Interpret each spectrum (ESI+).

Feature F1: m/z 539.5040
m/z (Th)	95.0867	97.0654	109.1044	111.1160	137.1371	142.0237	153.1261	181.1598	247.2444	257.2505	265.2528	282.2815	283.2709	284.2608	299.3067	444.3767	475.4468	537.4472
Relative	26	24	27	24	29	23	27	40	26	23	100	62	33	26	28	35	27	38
The ion is C34H67O4+. Much of the strong signal is not assigned to this ion. RT 712 s.

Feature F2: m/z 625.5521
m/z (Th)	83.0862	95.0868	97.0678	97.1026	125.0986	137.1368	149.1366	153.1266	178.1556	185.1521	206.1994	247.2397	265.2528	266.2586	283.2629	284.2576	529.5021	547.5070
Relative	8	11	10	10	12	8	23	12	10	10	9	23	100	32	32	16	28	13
Ion C37H73N2O5+, likely [M+NH4]+ of C37H69NO5; structure open. RT 720 s.
Peak formulas, by exact mass: 284.2576: C17H34NO2+; 283.2629: C18H35O2+; 265.2528: C18H33O+; 153.1266: C10H17O+; 83.0862: C6H11+

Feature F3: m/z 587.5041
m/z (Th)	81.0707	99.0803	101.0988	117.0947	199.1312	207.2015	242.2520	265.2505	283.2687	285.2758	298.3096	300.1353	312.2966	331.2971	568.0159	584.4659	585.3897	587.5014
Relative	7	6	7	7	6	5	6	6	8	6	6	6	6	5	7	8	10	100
Low-mass fragments fit 99.0803 C6H11O+. RT 714 s.

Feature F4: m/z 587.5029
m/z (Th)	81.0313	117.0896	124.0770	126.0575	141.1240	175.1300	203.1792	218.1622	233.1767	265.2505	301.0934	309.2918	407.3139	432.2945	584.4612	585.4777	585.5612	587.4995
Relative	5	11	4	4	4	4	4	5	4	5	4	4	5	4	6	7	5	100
Best ion formula, uncertain: C36H68NaO4+. Another ion of the same compound would help confirm this. RT 715 s.

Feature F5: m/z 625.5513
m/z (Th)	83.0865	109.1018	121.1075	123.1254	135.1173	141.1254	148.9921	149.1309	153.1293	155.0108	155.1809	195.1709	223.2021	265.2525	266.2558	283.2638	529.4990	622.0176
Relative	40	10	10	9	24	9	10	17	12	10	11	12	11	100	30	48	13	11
Best ion formula, uncertain: C37H73N2O5+. This scan alone may not settle the call. RT 721 s.
Structure candidates for C37H72N2O5 [M+H]+, most likely first: Ornithine-containing lipid, CC(C)CCCCCCCCCCCC(=O)OC(CCCCCCCCCCCC(C)C)CC(=O)NC(CCCN)C(=O)O: 10%; other: 90%
Peak formulas, by exact mass: 529.4990: C36H65O2+ loss of CH8N2O3; 283.2638: C18H35O2+; 265.2525: C18H33O+; 135.1173: C10H15+; 109.1018: C8H13+; 83.0865: C6H11+

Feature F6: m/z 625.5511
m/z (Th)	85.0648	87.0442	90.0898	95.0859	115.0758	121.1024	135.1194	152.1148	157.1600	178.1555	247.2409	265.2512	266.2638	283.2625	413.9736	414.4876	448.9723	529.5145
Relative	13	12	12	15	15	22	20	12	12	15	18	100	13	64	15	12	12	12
Best ion formula, uncertain: C37H73N2O5+. This scan alone may not settle the call. RT 725 s.

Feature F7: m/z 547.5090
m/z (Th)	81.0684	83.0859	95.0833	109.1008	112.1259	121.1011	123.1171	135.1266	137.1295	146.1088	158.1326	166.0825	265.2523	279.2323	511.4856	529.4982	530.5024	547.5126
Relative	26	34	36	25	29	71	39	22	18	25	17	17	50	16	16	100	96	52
Mass differences fit H2O to 529.4982. Low-mass fragments fit 123.1171 C9H15+, 121.1011 C9H13+, 109.1008 C8H13+, 83.0859 C6H11+. RT 718 s.

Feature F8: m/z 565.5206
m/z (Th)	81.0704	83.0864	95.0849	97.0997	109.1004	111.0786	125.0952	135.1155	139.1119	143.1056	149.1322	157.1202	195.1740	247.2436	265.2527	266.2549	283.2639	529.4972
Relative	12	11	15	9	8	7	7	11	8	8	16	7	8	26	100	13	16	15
The ion is C36H69O4+. This scan alone may not settle the call. RT 732 s.
Peak formulas, by exact mass: 529.4972: C36H65O2+ loss of 2 H2O; 283.2639: C18H35O2+; 265.2527: C18H33O+; 195.1740: C13H23O+; 149.1322: C11H17+; 139.1119: C9H15O+; 109.1004: C8H13+; 95.0849: C7H11+; 83.0864: C6H11+; 81.0704: C6H9+

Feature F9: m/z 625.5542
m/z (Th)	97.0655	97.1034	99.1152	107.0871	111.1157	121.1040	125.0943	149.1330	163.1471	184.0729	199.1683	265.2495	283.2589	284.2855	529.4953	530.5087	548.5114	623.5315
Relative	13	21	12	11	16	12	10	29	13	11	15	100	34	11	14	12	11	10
Best ion formula, uncertain: C37H73N2O5+. This scan alone may not settle the call. Much of the strong signal is not assigned to this ion. RT 715 s.

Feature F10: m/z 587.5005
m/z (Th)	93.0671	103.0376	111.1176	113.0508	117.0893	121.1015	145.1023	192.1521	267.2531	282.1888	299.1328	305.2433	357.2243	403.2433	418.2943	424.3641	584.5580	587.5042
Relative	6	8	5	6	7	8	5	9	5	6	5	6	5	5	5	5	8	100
The ion is C36H68NaO4+. Another ion of the same compound would help confirm this. RT 711 s.

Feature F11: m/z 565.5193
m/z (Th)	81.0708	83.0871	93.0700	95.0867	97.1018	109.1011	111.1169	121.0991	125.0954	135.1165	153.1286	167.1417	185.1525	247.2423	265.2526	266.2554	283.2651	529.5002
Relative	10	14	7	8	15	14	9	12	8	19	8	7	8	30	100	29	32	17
The ion is C36H69O4+. Likely class: Fatty Acyls. This scan alone may not settle the call. RT 730 s.
Peak formulas, by exact mass: 529.5002: C36H65O2+ loss of 2 H2O; 265.2526: C18H33O+; 247.2423: C18H31+; 135.1165: C10H15+; 125.0954: C8H13O+; 111.1169: C8H15+; 109.1011: C8H13+; 97.1018: C7H13+; 93.0700: C7H9+; 81.0708: C6H9+

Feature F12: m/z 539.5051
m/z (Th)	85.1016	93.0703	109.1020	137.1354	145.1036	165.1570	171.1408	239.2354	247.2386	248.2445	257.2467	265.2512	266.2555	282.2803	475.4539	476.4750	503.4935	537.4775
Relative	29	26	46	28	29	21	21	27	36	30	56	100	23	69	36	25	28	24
The ion is C34H67O4+. This scan alone may not settle the call. Much of the strong signal is not assigned to this ion. RT 713 s.

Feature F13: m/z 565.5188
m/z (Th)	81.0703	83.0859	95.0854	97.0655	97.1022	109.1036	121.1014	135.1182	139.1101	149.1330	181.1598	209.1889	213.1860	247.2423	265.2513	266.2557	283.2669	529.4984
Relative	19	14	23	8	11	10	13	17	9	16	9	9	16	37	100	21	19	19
The ion is C36H69O4+. This scan alone may not settle the call. RT 731 s.
Peak formulas, by exact mass: 529.4984: C36H65O2+ loss of 2 H2O; 247.2423: C18H31+; 213.1860: C13H25O2+; 181.1598: C12H21O+; 149.1330: C11H17+; 121.1014: C9H13+; 97.1022: C7H13+; 97.0655: C6H9O+; 95.0854: C7H11+; 83.0859: C6H11+; 81.0703: C6H9+

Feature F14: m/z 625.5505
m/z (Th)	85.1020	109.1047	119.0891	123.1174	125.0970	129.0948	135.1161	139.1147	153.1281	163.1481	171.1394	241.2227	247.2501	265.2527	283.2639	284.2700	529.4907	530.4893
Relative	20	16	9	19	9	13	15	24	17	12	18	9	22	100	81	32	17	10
Best ion formula, uncertain: C37H73N2O5+. This scan alone may not settle the call. RT 724 s.
Structure candidates for C37H72N2O5 [M+H]+, most likely first: Ornithine-containing lipid, CC(C)CCCCCCCCCCCC(=O)OC(CCCCCCCCCCCC(C)C)CC(=O)NC(CCCN)C(=O)O: 10%; other: 90%
Peak formulas, by exact mass: 283.2639: C18H35O2+; 265.2527: C18H33O+; 163.1481: C12H19+; 153.1281: C10H17O+; 135.1161: C10H15+; 125.0970: C8H13O+; 123.1174: C9H15+; 85.1020: C6H13+

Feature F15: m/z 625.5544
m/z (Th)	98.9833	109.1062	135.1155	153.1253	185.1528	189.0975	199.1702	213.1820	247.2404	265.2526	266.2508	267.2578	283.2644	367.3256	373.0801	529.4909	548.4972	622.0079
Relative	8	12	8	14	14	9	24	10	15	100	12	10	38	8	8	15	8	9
Best ion formula, uncertain: C37H73N2O5+. This scan alone may not settle the call. RT 723 s.
Peak formulas, by exact mass: 283.2644: C18H35O2+; 265.2526: C18H33O+; 199.1702: C12H23O2+; 185.1528: C11H21O2+

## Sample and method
Organism: Homo sapiens
Mass spectrometer: maXis
Sample: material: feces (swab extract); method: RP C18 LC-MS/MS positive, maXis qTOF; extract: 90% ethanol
Project: AMG 500 antibiotics 09222016
Keywords: Fecal, American Gut, antibiotic
